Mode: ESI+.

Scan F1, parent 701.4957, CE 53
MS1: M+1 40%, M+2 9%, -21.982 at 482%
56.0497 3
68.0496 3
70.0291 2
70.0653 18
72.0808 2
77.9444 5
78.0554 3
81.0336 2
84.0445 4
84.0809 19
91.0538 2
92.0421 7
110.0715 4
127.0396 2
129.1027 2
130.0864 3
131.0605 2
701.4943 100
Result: By mass alone: 131.0605 C8H7N2+, 130.0864 C6H12NO2+, 129.1027 C6H13N2O+, 127.0396 C6H7O3+, 110.0715 C5H8N3+, 91.0538 C7H7+, 84.0809 C5H10N+, 84.0445 C4H6NO+, 81.0336 C5H5O+, 78.0554 C2H8NO2+, 72.0808 C4H10N+, 70.0653 C4H8N+, 70.0291 C3H4NO+, 68.0496 C4H6N+, 56.0497 C3H6N+. Possible markers: 110.0715 (histidine immonium), 84.0809 (lysine or pipecolate immonium), 84.0445 (glutamate or glutamine fragment). No formula scored well. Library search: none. Observed at 15.5 min.

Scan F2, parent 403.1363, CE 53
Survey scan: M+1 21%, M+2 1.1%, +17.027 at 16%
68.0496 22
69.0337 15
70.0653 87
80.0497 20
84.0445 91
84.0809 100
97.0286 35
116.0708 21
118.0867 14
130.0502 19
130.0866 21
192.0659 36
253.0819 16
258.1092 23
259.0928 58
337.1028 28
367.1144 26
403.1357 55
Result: Precursor loses 2 H2O to 367.1144. By mass alone: 130.0866 C6H12NO2+, 130.0502 C5H8NO3+, 118.0867 C5H12NO2+, 116.0708 C5H10NO2+, 97.0286 C5H5O2+, 84.0809 C5H10N+, 84.0445 C4H6NO+, 80.0497 C5H6N+, 70.0653 C4H8N+, 69.0337 C4H5O+, 68.0496 C4H6N+. Possible markers: 84.0809 (lysine or pipecolate immonium), 84.0445 (glutamate or glutamine fragment), 70.0653 (proline immonium). Tentative formulas, best first: C16H23N2O10+ 0.18. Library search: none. Observed at 15.5 min.

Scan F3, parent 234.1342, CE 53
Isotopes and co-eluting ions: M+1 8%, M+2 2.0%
60.0457 6
70.0665 14
72.0821 5
74.0613 11
84.0458 8
84.0821 45
102.0565 4
106.0501 5 C3H8NO3+ loss of C7H12O2
112.0758 6 C6H10NO+ loss of C4H10O4
130.0865 3
144.9934 8
148.0608 5 C5H10NO4+ loss of C5H10O
198.1129 7 C10H16NO3+ loss of 2 H2O
216.0884 3
216.1235 100 C10H18NO4+ loss of H2O
217.0830 3
217.1269 12
234.1335 46 precursor
Result: Tentative composition C10H20NO5+. The call may need more than this one scan. (p = 0.69). Observed at 15.7 min.

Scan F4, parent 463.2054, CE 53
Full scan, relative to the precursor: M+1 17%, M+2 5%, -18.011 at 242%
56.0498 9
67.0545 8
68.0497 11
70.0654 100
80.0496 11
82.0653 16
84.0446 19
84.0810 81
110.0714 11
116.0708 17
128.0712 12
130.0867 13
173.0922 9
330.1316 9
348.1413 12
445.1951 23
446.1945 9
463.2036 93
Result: Precursor loses H2O to 445.1951. By mass alone: 173.0922 C7H13N2O3+, 130.0867 C6H12NO2+, 128.0712 C6H10NO2+, 116.0708 C5H10NO2+, 110.0714 C5H8N3+, 84.0810 C5H10N+, 84.0446 C4H6NO+, 82.0653 C5H8N+, 80.0496 C5H6N+, 70.0654 C4H8N+, 68.0497 C4H6N+, 67.0545 C5H7+, 56.0498 C3H6N+. Possible markers: 84.0810 (lysine or pipecolate immonium), 84.0446 (glutamate or glutamine fragment), 70.0654 (proline immonium). Tentative formulas, best first: C27H31N2O3S+ 0.28; C18H31N4O10+ 0.10; C19H27N8O6+ 0.08. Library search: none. Observed at 15.7 min.

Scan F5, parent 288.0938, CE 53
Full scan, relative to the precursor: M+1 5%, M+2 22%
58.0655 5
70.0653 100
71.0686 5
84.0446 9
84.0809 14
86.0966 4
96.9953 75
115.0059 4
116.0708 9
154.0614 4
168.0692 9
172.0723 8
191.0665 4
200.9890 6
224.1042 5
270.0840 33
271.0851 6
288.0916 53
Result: Precursor loses H2O to 270.0840. By mass alone: 172.0723 C6H10N3O3+, 116.0708 C5H10NO2+, 84.0809 C5H10N+, 84.0446 C4H6NO+, 70.0653 C4H8N+, 58.0655 C3H8N+. Possible markers: 70.0653 (proline immonium). No formula scored well. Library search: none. Observed at 15.6 min.

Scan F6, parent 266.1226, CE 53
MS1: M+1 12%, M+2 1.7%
69.0337 11 C4H5O+ loss of C6H15NO6
70.0653 21 C4H8N+ loss of C6H12O7
86.0601 11 C4H8NO+ loss of C6H12O6
87.0442 22 C4H7O2+ loss of C6H13NO5
96.0444 4
97.0287 4
98.0602 34 C5H8NO+ loss of C5H12O6
104.0709 4 C4H10NO2+ loss of C6H10O5
116.0708 79 C5H10NO2+ loss of C5H10O5
117.0738 4
128.0707 5 C6H10NO2+ loss of C4H10O5
182.0817 22 C9H12NO3+ loss of CH8O4
194.0819 4 C10H12NO3+ loss of H8O4
212.0924 3
230.1028 17 C10H16NO5+ loss of 2 H2O
248.1132 100 C10H18NO6+ loss of H2O
249.1167 13
266.1237 67 precursor
Result: Tentatively 1-[(3-carboxypropyl)amino]-1-deoxy-fructofuranose, O=C(O)CCCNCC1(O)OC(CO)C(O)C1O or a related isomer (C10H19NO7, [M+H]+). Class: Carboxylic acids and derivatives. (p = 0.50). Observed at 15.5 min.
Ranked candidates for C10H19NO7 [M+H]+: 1-[(3-carboxypropyl)amino]-1-deoxy-fructofuranose, O=C(O)CCCNCC1(O)OC(CO)C(O)C1O (0.30) | O=C(O)CCCNCC1(O)OCC(O)C(O)C1O (0.03) | something else (0.67)

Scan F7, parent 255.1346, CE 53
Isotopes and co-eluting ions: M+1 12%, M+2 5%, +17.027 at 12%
56.0498 4
67.0545 6 C5H7+ loss of C7H12N2O4
70.0654 6 C4H8N+ loss of C8H11NO4
80.0496 2
84.0810 100 C5H10N+ loss of C7H9NO4
85.0286 2
85.0842 6
108.0446 3
126.0552 51 C6H8NO2+ loss of C6H11NO2
127.0588 3
130.0866 27 C6H12NO2+ loss of C6H7NO2
210.1126 6 C11H16NO3+ loss of CH3NO
255.1342 70 precursor
Result: C12H19N2O4+; most likely C12H18N2O4 as [M+H]+. No structure assigned. Class: Carboxylic acids and derivatives. (p = 0.72). Observed at 15.7 min.
Ranked candidates: NC(CCCC[n+]1cc(O)cc(CO)c1)C(=O)O as [M]+ (0.12) | Pyridosine, Cc1cc(=O)c(O)cn1CCCCC(N)C(=O)O as [M+H]+ (0.10) | Cc1c(O)c(=O)ccn1CCCCC(N)C(=O)O as [M+H]+ (0.04) | something else (0.74)

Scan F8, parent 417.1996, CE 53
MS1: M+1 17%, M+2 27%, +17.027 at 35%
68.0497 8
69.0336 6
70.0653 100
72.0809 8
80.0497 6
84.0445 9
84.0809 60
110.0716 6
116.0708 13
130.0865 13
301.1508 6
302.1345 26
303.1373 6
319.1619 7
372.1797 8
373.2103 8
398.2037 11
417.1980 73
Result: By mass alone: 130.0865 C6H12NO2+, 116.0708 C5H10NO2+, 110.0716 C5H8N3+, 84.0809 C5H10N+, 84.0445 C4H6NO+, 80.0497 C5H6N+, 72.0809 C4H10N+, 70.0653 C4H8N+, 69.0336 C4H5O+, 68.0497 C4H6N+. Possible markers: 84.0809 (lysine or pipecolate immonium), 70.0653 (proline immonium). No formula scored well. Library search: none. Observed at 15.6 min.

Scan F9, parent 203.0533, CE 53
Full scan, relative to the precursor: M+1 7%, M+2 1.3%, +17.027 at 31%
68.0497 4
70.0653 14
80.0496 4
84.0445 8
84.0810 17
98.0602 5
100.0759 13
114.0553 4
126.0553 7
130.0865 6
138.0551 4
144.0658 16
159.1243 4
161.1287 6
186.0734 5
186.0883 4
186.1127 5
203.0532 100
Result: By mass alone: 138.0551 C7H8NO2+, 126.0553 C6H8NO2+, 98.0602 C5H8NO+, 84.0445 C4H6NO+, 80.0496 C5H6N+, 68.0497 C4H6N+. Possible markers: 84.0445 (glutamate or glutamine fragment). No formula scored well. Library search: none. Observed at 15.7 min.

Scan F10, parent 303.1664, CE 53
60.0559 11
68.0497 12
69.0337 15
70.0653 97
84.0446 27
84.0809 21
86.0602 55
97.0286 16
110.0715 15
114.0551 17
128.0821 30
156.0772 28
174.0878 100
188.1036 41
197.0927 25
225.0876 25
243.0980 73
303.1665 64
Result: By mass alone: 174.0878 C6H12N3O3+, 156.0772 C6H10N3O2+, 128.0821 C5H10N3O+, 114.0551 C5H8NO2+, 110.0715 C5H8N3+, 97.0286 C5H5O2+, 86.0602 C4H8NO+, 84.0809 C5H10N+, 84.0446 C4H6NO+, 70.0653 C4H8N+, 69.0337 C4H5O+, 68.0497 C4H6N+. Possible markers: 110.0715 (histidine immonium), 84.0809 (lysine or pipecolate immonium), 84.0446 (glutamate or glutamine fragment). Tentative formulas, best first: C12H23N4O5+ 0.41. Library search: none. The spectrum may be mixed. Observed at 15.6 min.

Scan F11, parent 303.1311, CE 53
60.0559 10
70.0653 100 C4H8N+
82.0653 12 C5H8N+
84.0445 8 C4H6NO+
84.0809 17 C5H10N+
86.0602 11 C4H8NO+
100.0759 11 C5H10NO+
110.0714 7 C5H8N3+ loss of C6H11NO6
116.0708 18 C5H10NO2+ loss of C6H9N3O4
128.0826 7 C5H10N3O+ loss of C6H9NO5
152.0822 18 C7H10N3O+ loss of C4H9NO5
156.0772 8 C6H10N3O2+ loss of C5H9NO4
170.0928 10 C7H12N3O2+ loss of C4H7NO4
174.0878 20 C6H12N3O3+ loss of C5H7NO3
188.1036 81 C7H14N3O3+ loss of C4H5NO3
243.0980 15 C10H15N2O5+ loss of CH4N2O
258.1453 8
303.1335 45 precursor
Result: C11H19N4O6+; most likely C11H18N4O6 as [M+H]+. No structure assigned. A better scan would help confirm this. (p = 0.85) The spectrum may be mixed. Observed at 15.7 min.

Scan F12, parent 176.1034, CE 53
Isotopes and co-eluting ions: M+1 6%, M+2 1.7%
60.0559 11
70.0653 33 C4H8N+ loss of C2H6N2O3
71.0493 33 C4H7O+ loss of C2H7N3O2
84.0809 8 C5H10N+ loss of CH4N2O3
88.0757 2
99.0443 2
112.0758 2
113.0711 13 C5H9N2O+ loss of CH5NO2
114.0552 2 C5H8NO2+ loss of CH6N2O
115.0868 3 C5H11N2O+ loss of CH3NO2
116.0709 3 C5H10NO2+ loss of CH4N2O
117.0548 6 C5H9O3+ loss of CH5N3
129.1026 2
130.0977 53 C5H12N3O+ loss of CH2O2
131.1016 3
134.0814 11 C5H12NO3+ loss of CH2N2
159.0768 23 C6H11N2O3+ loss of NH3
176.1035 100 precursor
Result: Tentatively 5-Guanidino-2-hydroxypentanoic acid, N=C(N)NCCCC(O)C(=O)O (C6H13N3O3, [M+H]+). (p = 0.59). Observed at 15.6 min.
Ranked candidates for C6H13N3O3 [M+H]+: 5-Guanidino-2-hydroxypentanoic acid, N=C(N)NCCCC(O)C(=O)O (0.59) | something else (0.41)

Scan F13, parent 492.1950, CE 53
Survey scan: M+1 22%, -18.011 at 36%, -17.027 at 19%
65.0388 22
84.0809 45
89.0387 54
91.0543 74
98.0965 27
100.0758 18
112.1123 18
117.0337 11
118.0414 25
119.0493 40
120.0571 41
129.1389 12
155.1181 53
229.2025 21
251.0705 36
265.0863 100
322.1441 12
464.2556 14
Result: By mass alone: 155.1181 C8H15N2O+, 129.1389 C7H17N2+, 112.1123 C7H14N+, 100.0758 C5H10NO+, 98.0965 C6H12N+, 91.0543 C7H7+, 89.0387 C7H5+, 84.0809 C5H10N+, 65.0388 C5H5+. Possible markers: 91.0543 (benzyl or tropylium), 84.0809 (lysine or pipecolate immonium). Tentative formulas, best first: C18H30N5O11+ 0.29. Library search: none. Observed at 15.5 min.

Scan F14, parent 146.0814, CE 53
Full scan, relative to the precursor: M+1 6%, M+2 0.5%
56.0498 6 C3H6N+ loss of C3H6O3
67.0545 18 C5H7+ loss of CH5NO3
81.0337 5 C5H5O+ loss of CH7NO2
82.0370 13
83.0686 6
84.0446 72 C4H6NO+ loss of C2H6O2
84.0521 9
84.0809 8 C5H10N+ loss of CH2O3
85.0649 100 C5H9O+ loss of CH3NO2
86.0683 6
88.0395 7 C3H6NO2+ loss of C3H6O
102.0551 16 C4H8NO2+ loss of C2H4O
102.0916 18 C5H12NO+ loss of CO2
111.0636 9
112.0476 11
129.0744 13
130.0502 21 C5H8NO3+ loss of CH4
130.0586 6
Result: C6H12NO3+; most likely C6H11NO3 as [M+H]+. No structure assigned. (p = 0.85). Observed at 15.5 min.

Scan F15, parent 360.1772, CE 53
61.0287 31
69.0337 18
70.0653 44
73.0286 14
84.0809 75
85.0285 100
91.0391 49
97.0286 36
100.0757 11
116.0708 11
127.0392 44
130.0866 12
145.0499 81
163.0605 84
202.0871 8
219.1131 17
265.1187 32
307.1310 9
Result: By mass alone: 163.0605 C6H11O5+, 145.0499 C6H9O4+, 130.0866 C6H12NO2+, 127.0392 C6H7O3+, 116.0708 C5H10NO2+, 100.0757 C5H10NO+, 97.0286 C5H5O2+, 91.0391 C3H7O3+, 85.0285 C4H5O2+, 84.0809 C5H10N+, 73.0286 C3H5O2+, 70.0653 C4H8N+, 69.0337 C4H5O+, 61.0287 C2H5O2+. Possible markers: 163.0605 (hexose oxonium), 84.0809 (lysine or pipecolate immonium), 70.0653 (proline immonium). No formula scored well. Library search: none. The spectrum may be mixed. Observed at 15.6 min.

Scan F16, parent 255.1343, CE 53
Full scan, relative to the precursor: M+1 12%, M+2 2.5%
56.0498 4
67.0545 6 C5H7+ loss of C7H12N2O4
70.0653 3
80.0496 2
84.0809 100 C5H10N+ loss of C7H9NO4
85.0285 2
85.0842 6
108.0445 9 C6H6NO+ loss of C6H13NO3
125.0712 2
126.0552 44 C6H8NO2+ loss of C6H11NO2
127.0587 3
130.0866 33 C6H12NO2+ loss of C6H7NO2
131.0900 2
210.1116 3
255.1342 53 precursor
Result: C12H19N2O4+; most likely C12H18N2O4 as [M+H]+. No structure assigned. Class: Carboxylic acids and derivatives. (p = 0.73). Observed at 15.5 min.
Ranked candidates: NC(CCCC[n+]1cc(O)cc(CO)c1)C(=O)O as [M]+ (0.12) | Pyridosine, Cc1cc(=O)c(O)cn1CCCCC(N)C(=O)O as [M+H]+ (0.10) | Cc1c(O)c(=O)ccn1CCCCC(N)C(=O)O as [M+H]+ (0.04) | something else (0.74)

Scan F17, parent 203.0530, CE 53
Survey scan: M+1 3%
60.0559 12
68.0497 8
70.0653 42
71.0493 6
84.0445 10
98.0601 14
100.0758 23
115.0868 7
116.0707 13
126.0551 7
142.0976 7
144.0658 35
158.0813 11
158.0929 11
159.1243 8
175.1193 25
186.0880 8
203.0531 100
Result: By mass alone: 126.0551 C6H8NO2+, 98.0601 C5H8NO+, 84.0445 C4H6NO+, 71.0493 C4H7O+, 68.0497 C4H6N+. Possible markers: 84.0445 (glutamate or glutamine fragment). No formula scored well. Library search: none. Observed at 15.4 min.

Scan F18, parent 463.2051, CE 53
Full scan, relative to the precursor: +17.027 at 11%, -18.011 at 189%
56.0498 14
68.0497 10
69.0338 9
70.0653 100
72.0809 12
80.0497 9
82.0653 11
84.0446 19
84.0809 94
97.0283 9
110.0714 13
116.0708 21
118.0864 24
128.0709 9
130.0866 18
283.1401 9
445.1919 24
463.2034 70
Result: By mass alone: 130.0866 C6H12NO2+, 128.0709 C6H10NO2+, 118.0864 C5H12NO2+, 116.0708 C5H10NO2+, 110.0714 C5H8N3+, 97.0283 C5H5O2+, 84.0809 C5H10N+, 84.0446 C4H6NO+, 82.0653 C5H8N+, 80.0497 C5H6N+, 72.0809 C4H10N+, 70.0653 C4H8N+, 69.0338 C4H5O+, 68.0497 C4H6N+, 56.0498 C3H6N+. Possible markers: 84.0809 (lysine or pipecolate immonium), 84.0446 (glutamate or glutamine fragment), 70.0653 (proline immonium). Tentative formulas, best first: C18H31N4O10+ 0.37; C27H31N2O3S+ 0.15; C19H27N8O6+ 0.08. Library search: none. Observed at 15.5 min.

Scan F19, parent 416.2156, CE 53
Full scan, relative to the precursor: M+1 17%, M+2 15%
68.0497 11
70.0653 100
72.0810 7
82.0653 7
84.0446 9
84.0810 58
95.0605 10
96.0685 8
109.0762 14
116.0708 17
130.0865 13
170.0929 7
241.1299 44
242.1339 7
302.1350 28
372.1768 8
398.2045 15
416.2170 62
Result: Precursor loses H2O to 398.2045. By mass alone: 170.0929 C7H12N3O2+, 130.0865 C6H12NO2+, 116.0708 C5H10NO2+, 109.0762 C6H9N2+, 95.0605 C5H7N2+, 84.0810 C5H10N+, 84.0446 C4H6NO+, 82.0653 C5H8N+, 72.0810 C4H10N+, 70.0653 C4H8N+, 68.0497 C4H6N+. Possible markers: 84.0810 (lysine or pipecolate immonium), 70.0653 (proline immonium). Tentative formulas, best first: C17H30N5O7+ 0.25. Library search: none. Observed at 15.6 min.

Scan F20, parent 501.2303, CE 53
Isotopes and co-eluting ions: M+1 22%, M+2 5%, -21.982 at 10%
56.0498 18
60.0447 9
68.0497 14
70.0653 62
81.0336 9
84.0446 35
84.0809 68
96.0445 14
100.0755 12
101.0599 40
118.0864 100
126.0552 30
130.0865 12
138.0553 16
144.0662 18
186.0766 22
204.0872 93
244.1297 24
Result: Tentative formulas, best first: C19H37N2O13+ 0.63. Assuming C19H37N2O13+: fragments: 204.0872 C8H14NO5+, 186.0766 C8H12NO4+, 144.0662 C6H10NO3+, 138.0553 C7H8NO2+, 130.0865 C6H12NO2+, 126.0552 C6H8NO2+, 118.0864 C5H12NO2+, 101.0599 C5H9O2+, 100.0755 C5H10NO+, 96.0445 C5H6NO+, 84.0809 C5H10N+, 84.0446 C4H6NO+, 81.0336 C5H5O+, 70.0653 C4H8N+, 68.0497 C4H6N+, 60.0447 C2H6NO+, 56.0498 C3H6N+. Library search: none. Observed at 15.5 min.

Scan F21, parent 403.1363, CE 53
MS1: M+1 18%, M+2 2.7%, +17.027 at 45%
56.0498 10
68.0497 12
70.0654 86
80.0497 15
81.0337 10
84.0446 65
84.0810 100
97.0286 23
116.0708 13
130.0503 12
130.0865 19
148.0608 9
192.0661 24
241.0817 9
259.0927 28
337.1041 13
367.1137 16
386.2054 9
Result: By mass alone: 148.0608 C5H10NO4+, 130.0865 C6H12NO2+, 130.0503 C5H8NO3+, 116.0708 C5H10NO2+, 97.0286 C5H5O2+, 84.0810 C5H10N+, 84.0446 C4H6NO+, 81.0337 C5H5O+, 80.0497 C5H6N+, 70.0654 C4H8N+, 68.0497 C4H6N+, 56.0498 C3H6N+. Possible markers: 84.0810 (lysine or pipecolate immonium), 84.0446 (glutamate or glutamine fragment), 70.0654 (proline immonium). Tentative formulas, best first: C16H23N2O10+ 0.33. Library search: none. Observed at 15.7 min.

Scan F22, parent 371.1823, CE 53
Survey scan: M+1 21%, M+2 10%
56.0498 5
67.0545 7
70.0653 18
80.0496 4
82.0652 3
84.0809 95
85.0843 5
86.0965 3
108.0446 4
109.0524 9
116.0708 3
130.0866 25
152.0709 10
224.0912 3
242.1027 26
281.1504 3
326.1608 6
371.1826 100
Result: Tentative formulas, best first: C17H27N2O7+ 0.58. Assuming C17H27N2O7+: fragments: 326.1608 C16H24NO6+, 242.1027 C11H16NO5+, 152.0709 C8H10NO2+, 130.0866 C6H12NO2+, 84.0809 C5H10N+, 80.0496 C5H6N+, 70.0653 C4H8N+, 67.0545 C5H7+, 56.0498 C3H6N+. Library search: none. Observed at 15.7 min.

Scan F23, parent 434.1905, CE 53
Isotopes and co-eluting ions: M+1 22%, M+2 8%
58.0654 3 C3H8N+
70.0653 12 C4H8N+
72.0810 18 C4H10N+
74.0060 6 C2H4NS+
84.0809 16 C5H10N+
99.0554 3 C4H7N2O+
112.0394 3 C5H6NO2+
112.1122 4 C7H14N+
127.0868 10 C6H11N2O+
159.0589 3 C6H11N2OS+
169.0976 18 C8H13N2O2+
183.1134 3 C9H15N2O2+
201.0699 11
306.1309 3 C12H24N3O2S2+ loss of C5H8N2O2
323.1574 4 C12H27N4O2S2+ loss of C5H5NO2
392.1765 3
416.1751 3
434.1889 100 precursor
Result: Tentative composition C17H32N5O4S2+. (p = 0.64). Observed at 15.5 min.

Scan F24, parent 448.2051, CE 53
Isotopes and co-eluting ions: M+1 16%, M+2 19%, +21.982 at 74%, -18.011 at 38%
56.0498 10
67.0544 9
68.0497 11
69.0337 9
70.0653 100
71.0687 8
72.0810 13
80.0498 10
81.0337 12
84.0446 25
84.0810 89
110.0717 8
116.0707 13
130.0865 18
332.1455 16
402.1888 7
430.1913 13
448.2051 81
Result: Tentative formulas, best first: C17H30N5O9+ 0.75. The first would be C17H29N5O9 as [M+H]+. Assuming C17H30N5O9+: fragments: 332.1455 C13H22N3O7+, 130.0865 C6H12NO2+, 116.0707 C5H10NO2+, 110.0717 C5H8N3+, 84.0810 C5H10N+, 84.0446 C4H6NO+, 81.0337 C5H5O+, 80.0498 C5H6N+, 72.0810 C4H10N+, 70.0653 C4H8N+, 69.0337 C4H5O+, 68.0497 C4H6N+, 67.0544 C5H7+, 56.0498 C3H6N+. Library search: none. Observed at 15.7 min.

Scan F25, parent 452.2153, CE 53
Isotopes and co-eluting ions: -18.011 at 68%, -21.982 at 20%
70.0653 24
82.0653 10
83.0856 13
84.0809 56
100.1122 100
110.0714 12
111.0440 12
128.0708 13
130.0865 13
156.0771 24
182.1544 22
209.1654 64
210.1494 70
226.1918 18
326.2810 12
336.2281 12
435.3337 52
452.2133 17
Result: By mass alone: 156.0771 C6H10N3O2+, 130.0865 C6H12NO2+, 128.0708 C6H10NO2+, 111.0440 C6H7O2+, 110.0714 C5H8N3+, 100.1122 C6H14N+, 84.0809 C5H10N+, 83.0856 C6H11+, 82.0653 C5H8N+, 70.0653 C4H8N+. Possible markers: 84.0809 (lysine or pipecolate immonium), 70.0653 (proline immonium). Tentative formulas, best first: C20H30N5O7+ 0.08. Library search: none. Observed at 15.5 min.

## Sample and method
Source given for the study: Mus musculus
MS platform: Thermo Q Exactive Orbitrap
Sample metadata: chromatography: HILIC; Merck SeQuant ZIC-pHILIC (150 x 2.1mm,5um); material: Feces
Data set: Human to mouse microbiota transfer model demonstrates disease-modifying effects of the short-chain fatty acid biotherapy modified microbiota
Accession: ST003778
